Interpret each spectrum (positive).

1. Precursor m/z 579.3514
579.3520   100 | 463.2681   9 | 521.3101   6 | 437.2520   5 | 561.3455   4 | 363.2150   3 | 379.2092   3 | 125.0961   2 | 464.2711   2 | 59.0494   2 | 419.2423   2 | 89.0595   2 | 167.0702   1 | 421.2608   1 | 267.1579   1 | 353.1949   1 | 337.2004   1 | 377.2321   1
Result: Small ions: 167.0702 C9H11O3+, 125.0961 C8H13O+, 89.0595 C4H9O2+, 59.0494 C3H7O+. Possible markers: 89.0595 (polyethylene glycol unit). RT 293 s.

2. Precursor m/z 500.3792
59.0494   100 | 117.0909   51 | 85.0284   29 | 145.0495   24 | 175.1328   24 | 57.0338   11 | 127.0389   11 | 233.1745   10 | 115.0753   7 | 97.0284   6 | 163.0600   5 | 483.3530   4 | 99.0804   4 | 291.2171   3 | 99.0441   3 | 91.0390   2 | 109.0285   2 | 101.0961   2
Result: [M+NH4]+ of C24H50O9; best candidate, uncertain: PPG (8), CC(O)COC(C)COC(C)COC(C)COC(C)COC(C)COC(C)COC(C)CO. Likely class: Organooxygen compounds. RT 293 s.
Peaks:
- 483.3530: C24H51O9+ (loss of NH3)
- 233.1745: C12H25O4+
- 175.1328: C9H19O3+
- 163.0600: C6H11O5+
- 145.0495: C6H9O4+
- 127.0389: C6H7O3+
- 117.0909: C6H13O2+
- 115.0753: C6H11O2+
- 97.0284: C5H5O2+
- 85.0284: C4H5O2+
- 59.0494: C3H7O+
- 57.0338: C3H5O+
Chance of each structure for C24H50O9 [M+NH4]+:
- PPG (8), CC(O)COC(C)COC(C)COC(C)COC(C)COC(C)COC(C)COC(C)CO 69%
- CC(O)COC(C)COC(C)COC(C)COCC(C)OCC(C)OCC(C)OCC(C)O 6%
- other 25%

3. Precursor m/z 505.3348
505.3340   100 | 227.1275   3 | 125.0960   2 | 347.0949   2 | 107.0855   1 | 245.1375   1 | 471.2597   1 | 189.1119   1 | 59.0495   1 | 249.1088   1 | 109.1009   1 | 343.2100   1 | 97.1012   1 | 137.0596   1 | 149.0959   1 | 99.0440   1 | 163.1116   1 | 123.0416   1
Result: Likely PPG (8), CC(O)COC(C)COC(C)COC(C)COC(C)COC(C)COC(C)COC(C)CO (C24H50O9, [M+Na]+). Likely class: Organooxygen compounds. This ion alone may not settle the call. RT 294 s.
Peaks:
- 505.3340: C24H50NaO9+ precursor
- 245.1375: C12H21O5+
- 227.1275: C12H19O4+
- 189.1119: C9H17O4+
- 163.1116: C11H15O+
- 149.0959: C10H13O+
- 137.0596: C8H9O2+
- 125.0960: C8H13O+
- 109.1009: C8H13+
- 107.0855: C8H11+
- 99.0440: C5H7O2+
- 97.1012: C7H13+
- 59.0495: C3H7O+

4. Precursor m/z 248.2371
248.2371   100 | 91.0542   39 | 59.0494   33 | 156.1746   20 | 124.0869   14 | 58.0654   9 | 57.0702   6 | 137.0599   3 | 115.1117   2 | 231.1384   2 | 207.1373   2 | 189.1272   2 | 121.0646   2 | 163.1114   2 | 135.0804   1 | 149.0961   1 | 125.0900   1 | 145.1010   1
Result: Likely Benzyl-dimethyl-octylammonium, CCCCCCCC[N+](C)(C)Cc1ccccc1 (C17H30N, [M]+). Likely class: Benzene and substituted derivatives. RT 294 s.
Peaks:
- 248.2371: C17H30N+ precursor
- 156.1746: C10H22N+ (loss of C7H8)
- 91.0542: C7H7+ benzyl/tropylium
- 58.0654: C3H8N+ dimethyliminium
- 57.0702: C4H9+ from *CCCC
Chance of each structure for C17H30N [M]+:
- Benzyl-dimethyl-octylammonium, CCCCCCCC[N+](C)(C)Cc1ccccc1 77%
- other 23%

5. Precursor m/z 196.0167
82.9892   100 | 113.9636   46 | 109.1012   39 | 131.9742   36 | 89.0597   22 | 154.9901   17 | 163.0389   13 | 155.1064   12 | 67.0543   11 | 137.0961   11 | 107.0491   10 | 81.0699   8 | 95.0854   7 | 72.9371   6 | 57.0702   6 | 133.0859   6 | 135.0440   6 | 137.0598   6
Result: Likely iron adduct ion: FeC6H10N3O+. This scan alone may not settle the call. RT 295 s.

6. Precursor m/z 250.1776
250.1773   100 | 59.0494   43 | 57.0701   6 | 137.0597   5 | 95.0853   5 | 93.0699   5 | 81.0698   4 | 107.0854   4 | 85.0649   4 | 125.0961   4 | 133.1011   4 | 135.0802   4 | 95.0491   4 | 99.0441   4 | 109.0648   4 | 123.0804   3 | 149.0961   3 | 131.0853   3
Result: Tentatively 13-aminotridec-8-enoic acid, NCCCCC=CCCCCCCC(=O)O or a related isomer (C13H25NO2, [M+Na]+). Likely class: Fatty Acyls. This ion alone may not settle the call. RT 296 s.
Peaks:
- 250.1773: C13H25NNaO2+ precursor
- 149.0961: C10H13O+ (loss of C3H12NNaO)
- 135.0802: C9H11O+ (loss of C4H14NNaO)
- 133.1011: C10H13+ (loss of C3H12NNaO2)
- 131.0853: C10H11+ (loss of C3H14NNaO2)
- 125.0961: C8H13O+ (loss of C5H12NNaO)
- 123.0804: C8H11O+ (loss of C5H14NNaO)
- 109.0648: C7H9O+ (loss of C6H16NNaO)
- 107.0854: C8H11+ (loss of C5H14NNaO2)
- 99.0441: C5H7O2+ (loss of C8H18NNa)
- 95.0853: C7H11+ (loss of C6H14NNaO2)
- 95.0491: C6H7O+ (loss of C7H18NNaO)
- 93.0699: C7H9+ (loss of C6H16NNaO2)
- 85.0649: C5H9O+ (loss of C8H16NNaO)
- 81.0698: C6H9+ (loss of C7H16NNaO2)
- 59.0494: C3H7O+ (loss of C10H18NNaO)
- 57.0701: C4H9+ (loss of C9H16NNaO2)

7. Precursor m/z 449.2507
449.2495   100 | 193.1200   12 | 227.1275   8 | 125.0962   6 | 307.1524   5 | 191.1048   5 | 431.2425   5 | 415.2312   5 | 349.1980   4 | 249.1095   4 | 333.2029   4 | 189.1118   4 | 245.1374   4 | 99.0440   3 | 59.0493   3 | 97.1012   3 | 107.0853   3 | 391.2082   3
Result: Ion C23H38NaO7+, likely [M+Na]+ of C23H38O7; structure open. RT 298 s.
Peaks:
- 449.2495: C23H38NaO7+ precursor
- 391.2082: C20H32NaO6+ (loss of C3H6O)
- 349.1980: C18H30NaO5+ (loss of C5H8O2)
- 333.2029: C18H30NaO4+ (loss of C5H8O3)
- 249.1095: C12H18NaO4+
- 245.1374: C12H21O5+
- 227.1275: C12H19O4+
- 193.1200: C10H18NaO2+
- 191.1048: C10H16NaO2+
- 189.1118: C9H17O4+
- 125.0962: C8H13O+
- 107.0853: C8H11+
- 99.0440: C5H7O2+
- 97.1012: C7H13+
- 59.0493: C3H7O+

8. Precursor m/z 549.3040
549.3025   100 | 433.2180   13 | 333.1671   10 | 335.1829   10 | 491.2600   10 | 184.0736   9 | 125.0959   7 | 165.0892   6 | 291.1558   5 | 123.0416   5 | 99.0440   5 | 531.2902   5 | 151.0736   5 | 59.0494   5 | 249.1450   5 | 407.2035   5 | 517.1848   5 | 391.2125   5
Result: Small ions: 125.0959 C8H13O+, 99.0440 C5H7O2+, 59.0494 C3H7O+. RT 299 s.

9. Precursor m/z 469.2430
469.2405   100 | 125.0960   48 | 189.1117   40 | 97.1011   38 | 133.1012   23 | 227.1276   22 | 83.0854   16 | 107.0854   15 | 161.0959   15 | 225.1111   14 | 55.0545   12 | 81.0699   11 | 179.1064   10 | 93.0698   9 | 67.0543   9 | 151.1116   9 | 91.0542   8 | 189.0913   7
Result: Ion formula probably C24H37O9+. RT 299 s.
Peaks:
- 469.2405: C24H37O9+ precursor
- 227.1276: C12H19O4+
- 225.1111: C12H17O4+
- 189.1117: C9H17O4+
- 189.0913: C12H13O2+
- 179.1064: C11H15O2+
- 161.0959: C11H13O+
- 151.1116: C10H15O+
- 133.1012: C10H13+
- 125.0960: C8H13O+
- 107.0854: C8H11+
- 97.1011: C7H13+
- 93.0698: C7H9+
- 91.0542: C7H7+
- 83.0854: C6H11+
- 81.0699: C6H9+
- 67.0543: C5H7+
- 55.0545: C4H7+

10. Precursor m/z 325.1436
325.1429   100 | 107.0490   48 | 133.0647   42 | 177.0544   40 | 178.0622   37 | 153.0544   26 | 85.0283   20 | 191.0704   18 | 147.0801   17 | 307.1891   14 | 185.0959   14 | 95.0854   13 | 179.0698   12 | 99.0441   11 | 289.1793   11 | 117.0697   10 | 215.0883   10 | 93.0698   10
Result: Composition C20H21O4+; not identified further. This scan alone may not settle the call. RT 300 s.
Peaks:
- 325.1429: C20H21O4+ precursor
- 191.0704: C11H11O3+ (loss of C9H10O)
- 185.0959: C13H13O+ (loss of C7H8O3)
- 179.0698: C10H11O3+ (loss of C10H10O)
- 178.0622: C10H10O3+•
- 177.0544: C10H9O3+ (loss of C10H12O)
- 153.0544: C8H9O3+ (loss of C12H12O)
- 147.0801: C10H11O+ (loss of C10H10O3)
- 133.0647: C9H9O+ (loss of C11H12O3)
- 117.0697: C9H9+
- 107.0490: C7H7O+
- 99.0441: C5H7O2+
- 95.0854: C7H11+
- 93.0698: C7H9+
- 85.0283: C4H5O2+

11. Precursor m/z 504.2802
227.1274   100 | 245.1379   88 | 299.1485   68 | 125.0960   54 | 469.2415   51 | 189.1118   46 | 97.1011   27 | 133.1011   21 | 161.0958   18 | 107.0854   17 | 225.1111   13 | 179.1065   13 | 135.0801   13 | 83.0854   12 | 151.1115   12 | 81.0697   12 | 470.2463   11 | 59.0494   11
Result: Ion formula probably C24H42NO10+. RT 300 s.
Peaks:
- 469.2415: C24H37O9+ (loss of H2O + NH3)
- 299.1485: C15H23O6+
- 245.1379: C12H21O5+
- 227.1274: C12H19O4+
- 225.1111: C12H17O4+
- 189.1118: C9H17O4+
- 179.1065: C11H15O2+
- 161.0958: C11H13O+
- 151.1115: C10H15O+
- 135.0801: C9H11O+
- 133.1011: C10H13+
- 125.0960: C8H13O+
- 107.0854: C8H11+
- 97.1011: C7H13+
- 83.0854: C6H11+
- 81.0697: C6H9+
- 59.0494: C3H7O+

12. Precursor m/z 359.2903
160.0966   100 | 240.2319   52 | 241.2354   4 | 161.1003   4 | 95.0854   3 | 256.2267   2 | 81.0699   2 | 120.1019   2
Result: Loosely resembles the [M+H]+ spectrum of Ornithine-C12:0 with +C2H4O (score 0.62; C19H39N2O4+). Tentative formulas, best first: C19H39N2O4+ (89% of fragment height). If right, neutral C19H38N2O4, [M+H]+. Assuming C19H39N2O4+: main product ions: 240.2319 C15H30NO+, 160.0966 C7H14NO3+. RT 300 s.

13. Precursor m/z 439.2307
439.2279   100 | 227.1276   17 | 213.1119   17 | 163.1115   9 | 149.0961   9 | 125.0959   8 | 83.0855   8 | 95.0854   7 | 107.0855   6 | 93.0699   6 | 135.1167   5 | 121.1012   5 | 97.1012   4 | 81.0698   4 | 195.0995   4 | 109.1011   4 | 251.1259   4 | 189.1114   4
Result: Ion C21H36NaO8+, likely [M+Na]+ of C21H36O8; structure open. This scan alone may not settle the call. RT 301 s.
Peaks:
- 439.2279: C21H36NaO8+ precursor
- 251.1259: C12H20NaO4+ (loss of C9H16O4)
- 227.1276: C12H19O4+
- 213.1119: C11H17O4+
- 195.0995: C9H16NaO3+
- 189.1114: C9H17O4+
- 163.1115: C11H15O+
- 149.0961: C10H13O+
- 135.1167: C10H15+
- 125.0959: C8H13O+
- 121.1012: C9H13+
- 109.1011: C8H13+
- 107.0855: C8H11+
- 97.1012: C7H13+
- 95.0854: C7H11+
- 93.0699: C7H9+
- 83.0855: C6H11+
- 81.0698: C6H9+

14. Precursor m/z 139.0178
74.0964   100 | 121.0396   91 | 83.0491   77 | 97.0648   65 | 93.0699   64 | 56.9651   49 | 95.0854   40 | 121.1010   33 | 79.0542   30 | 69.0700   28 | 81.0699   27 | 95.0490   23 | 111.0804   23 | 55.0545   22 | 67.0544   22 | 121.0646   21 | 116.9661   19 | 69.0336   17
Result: Small ions: 55.0545 C4H7+. RT 301 s.

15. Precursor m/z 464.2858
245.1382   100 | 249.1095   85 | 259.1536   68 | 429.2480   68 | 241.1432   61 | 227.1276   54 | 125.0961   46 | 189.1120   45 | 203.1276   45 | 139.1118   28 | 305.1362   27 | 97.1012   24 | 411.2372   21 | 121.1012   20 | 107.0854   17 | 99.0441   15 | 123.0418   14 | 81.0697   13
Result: Ion formula probably C22H42NO9+. RT 301 s.
Peaks:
- 429.2480: C22H37O8+ (loss of H2O + NH3)
- 411.2372: C22H35O7+ (loss of 2 H2O + NH3)
- 259.1536: C13H23O5+
- 245.1382: C12H21O5+
- 241.1432: C13H21O4+
- 227.1276: C12H19O4+
- 203.1276: C10H19O4+
- 189.1120: C9H17O4+
- 139.1118: C9H15O+
- 125.0961: C8H13O+
- 121.1012: C9H13+
- 107.0854: C8H11+
- 99.0441: C5H7O2+
- 97.1012: C7H13+
- 81.0697: C6H9+

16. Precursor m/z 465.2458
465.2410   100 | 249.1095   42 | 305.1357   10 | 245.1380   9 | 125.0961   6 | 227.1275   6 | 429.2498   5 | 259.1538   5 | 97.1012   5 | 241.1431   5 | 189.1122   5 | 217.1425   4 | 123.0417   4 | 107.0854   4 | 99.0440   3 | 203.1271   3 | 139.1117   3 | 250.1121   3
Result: Tentative formulas, best first: C23H38NaO8+ (91% of fragment height). Small ions: 139.1117 C9H15O+, 125.0961 C8H13O+, 107.0854 C8H11+, 99.0440 C5H7O2+, 97.1012 C7H13+. RT 303 s.

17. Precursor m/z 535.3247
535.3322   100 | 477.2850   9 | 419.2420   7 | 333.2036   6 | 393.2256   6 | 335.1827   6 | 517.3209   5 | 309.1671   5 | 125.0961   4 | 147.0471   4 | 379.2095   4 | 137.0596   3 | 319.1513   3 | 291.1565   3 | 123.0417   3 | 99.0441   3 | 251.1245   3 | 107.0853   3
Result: Small ions: 137.0596 C8H9O2+, 125.0961 C8H13O+, 107.0853 C8H11+, 99.0441 C5H7O2+. RT 303 s.

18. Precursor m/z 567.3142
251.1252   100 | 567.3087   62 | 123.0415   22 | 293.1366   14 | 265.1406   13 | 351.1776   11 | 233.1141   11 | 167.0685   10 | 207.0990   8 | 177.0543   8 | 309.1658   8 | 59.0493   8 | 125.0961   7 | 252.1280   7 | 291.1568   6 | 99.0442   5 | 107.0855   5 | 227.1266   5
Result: Small ions: 125.0961 C8H13O+, 99.0442 C5H7O2+, 59.0493 C3H7O+. RT 304 s.

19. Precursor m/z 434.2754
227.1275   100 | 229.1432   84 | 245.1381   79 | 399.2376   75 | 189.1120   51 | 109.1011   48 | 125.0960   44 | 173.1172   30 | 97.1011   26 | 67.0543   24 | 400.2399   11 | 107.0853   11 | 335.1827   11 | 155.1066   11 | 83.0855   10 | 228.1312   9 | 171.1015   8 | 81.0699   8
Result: Ion C21H40NO8+, likely [M+NH4]+ of C21H36O8; structure open. RT 305 s.
Peaks:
- 399.2376: C21H35O7+ (loss of H2O + NH3)
- 245.1381: C12H21O5+ (loss of C9H19NO3)
- 229.1432: C12H21O4+
- 227.1275: C12H19O4+
- 189.1120: C9H17O4+
- 173.1172: C9H17O3+
- 171.1015: C9H15O3+
- 155.1066: C9H15O2+
- 125.0960: C8H13O+
- 109.1011: C8H13+
- 107.0853: C8H11+
- 97.1011: C7H13+
- 83.0855: C6H11+
- 81.0699: C6H9+
- 67.0543: C5H7+

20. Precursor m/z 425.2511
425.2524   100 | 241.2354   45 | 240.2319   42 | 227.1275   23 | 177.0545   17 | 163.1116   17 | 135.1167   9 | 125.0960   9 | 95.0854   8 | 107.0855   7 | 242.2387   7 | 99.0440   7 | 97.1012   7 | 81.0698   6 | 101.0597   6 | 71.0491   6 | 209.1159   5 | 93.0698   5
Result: Ion C21H38NaO7+, likely [M+Na]+ of C21H38O7; structure open. This scan alone may not settle the call. RT 306 s.
Peaks:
- 425.2524: C21H38NaO7+ precursor
- 227.1275: C12H19O4+ (loss of C9H19NaO3)
- 177.0545: C10H9O3+
- 163.1116: C11H15O+
- 135.1167: C10H15+
- 125.0960: C8H13O+
- 107.0855: C8H11+
- 101.0597: C5H9O2+
- 99.0440: C5H7O2+
- 97.1012: C7H13+
- 95.0854: C7H11+
- 93.0698: C7H9+
- 81.0698: C6H9+
- 71.0491: C4H7O+

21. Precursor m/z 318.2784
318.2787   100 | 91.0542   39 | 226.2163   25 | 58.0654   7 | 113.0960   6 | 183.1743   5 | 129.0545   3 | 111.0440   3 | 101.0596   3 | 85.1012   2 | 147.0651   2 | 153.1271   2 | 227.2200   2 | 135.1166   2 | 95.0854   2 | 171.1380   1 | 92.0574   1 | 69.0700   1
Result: Ion C21H36NO+, likely [M]+ of C21H36NO; structure open. Likely class: Benzene and substituted derivatives. RT 306 s.
Peaks:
- 318.2787: C21H36NO+ precursor
- 226.2163: C14H28NO+ (loss of C7H8)
- 183.1743: C12H23O+ (loss of C9H13N)
- 153.1271: C10H17O+ (loss of C11H19N)
- 135.1166: C10H15+ (loss of C11H21NO)
- 113.0960: C7H13O+
- 95.0854: C7H11+
- 91.0542: C7H7+
- 85.1012: C6H13+
- 58.0654: C3H8N+
Chance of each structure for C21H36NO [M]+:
- CCCCCCC(=O)CCCCC[N+](C)(C)Cc1ccccc1 (in silico) 18%
- other 82%

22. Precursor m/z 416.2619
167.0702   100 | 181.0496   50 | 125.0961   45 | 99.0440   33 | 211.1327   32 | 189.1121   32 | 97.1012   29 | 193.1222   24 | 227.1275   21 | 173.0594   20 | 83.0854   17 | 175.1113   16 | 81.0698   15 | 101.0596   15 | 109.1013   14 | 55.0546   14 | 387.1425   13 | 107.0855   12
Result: Ion C21H38NO7+, likely [M+NH4]+ of C21H34O7; structure open. RT 307 s.
Peaks:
- 227.1275: C12H19O4+ (loss of C9H19NO3)
- 211.1327: C12H19O3+
- 193.1222: C12H17O2+
- 189.1121: C9H17O4+
- 181.0496: C9H9O4+
- 175.1113: C12H15O+
- 173.0594: C11H9O2+
- 167.0702: C9H11O3+
- 125.0961: C8H13O+
- 109.1013: C8H13+
- 107.0855: C8H11+
- 101.0596: C5H9O2+
- 99.0440: C5H7O2+
- 97.1012: C7H13+
- 83.0854: C6H11+
- 81.0698: C6H9+
- 55.0546: C4H7+

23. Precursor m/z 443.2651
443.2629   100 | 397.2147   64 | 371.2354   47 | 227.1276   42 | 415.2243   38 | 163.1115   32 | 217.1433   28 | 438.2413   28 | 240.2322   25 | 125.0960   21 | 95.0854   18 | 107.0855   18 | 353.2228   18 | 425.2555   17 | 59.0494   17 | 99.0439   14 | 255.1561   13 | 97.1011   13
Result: Ion C23H39O8+, likely [M+H]+ of C23H38O8; structure open. This scan alone may not settle the call. RT 307 s.
Peaks:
- 443.2629: C23H39O8+ precursor
- 227.1276: C12H19O4+
- 217.1433: C11H21O4+
- 163.1115: C11H15O+
- 125.0960: C8H13O+
- 107.0855: C8H11+
- 99.0439: C5H7O2+
- 97.1011: C7H13+
- 95.0854: C7H11+
- 59.0494: C3H7O+

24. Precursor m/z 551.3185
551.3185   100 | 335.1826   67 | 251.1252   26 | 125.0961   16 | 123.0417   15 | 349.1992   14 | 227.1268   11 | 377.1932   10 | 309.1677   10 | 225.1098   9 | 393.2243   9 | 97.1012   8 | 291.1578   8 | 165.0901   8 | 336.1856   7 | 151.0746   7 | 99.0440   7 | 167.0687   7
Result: Ion formula probably C28H48NaO9+. RT 309 s.
Peaks:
- 551.3185: C28H48NaO9+ precursor
- 393.2243: C20H34NaO6+ (loss of C8H14O3)
- 377.1932: C19H30NaO6+ (loss of C9H18O3)
- 349.1992: C18H30NaO5+
- 335.1826: C17H28NaO5+
- 309.1677: C15H26NaO5+
- 251.1252: C12H20NaO4+
- 227.1268: C12H19O4+
- 225.1098: C10H18NaO4+
- 165.0901: C10H13O2+
- 151.0746: C9H11O2+
- 125.0961: C8H13O+
- 123.0417: C5H8NaO2+
- 99.0440: C5H7O2+
- 97.1012: C7H13+

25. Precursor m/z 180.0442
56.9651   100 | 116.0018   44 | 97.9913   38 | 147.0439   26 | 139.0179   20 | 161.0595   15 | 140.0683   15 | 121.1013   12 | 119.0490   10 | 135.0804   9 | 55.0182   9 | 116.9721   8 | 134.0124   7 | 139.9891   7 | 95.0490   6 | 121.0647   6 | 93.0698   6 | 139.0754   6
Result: Small ions: 55.0182 C3H3O+. RT 310 s.

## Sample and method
Source given for the study: built environment
MS platform: Q Exactive
Study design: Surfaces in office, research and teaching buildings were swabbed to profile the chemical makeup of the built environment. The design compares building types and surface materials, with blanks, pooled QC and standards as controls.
Sample metadata: method: C18 positive ESI Q Exactive Plus; surface location: garbage_can; setting: office building; material: metal surface swab; extract: 50% ethanol
Study: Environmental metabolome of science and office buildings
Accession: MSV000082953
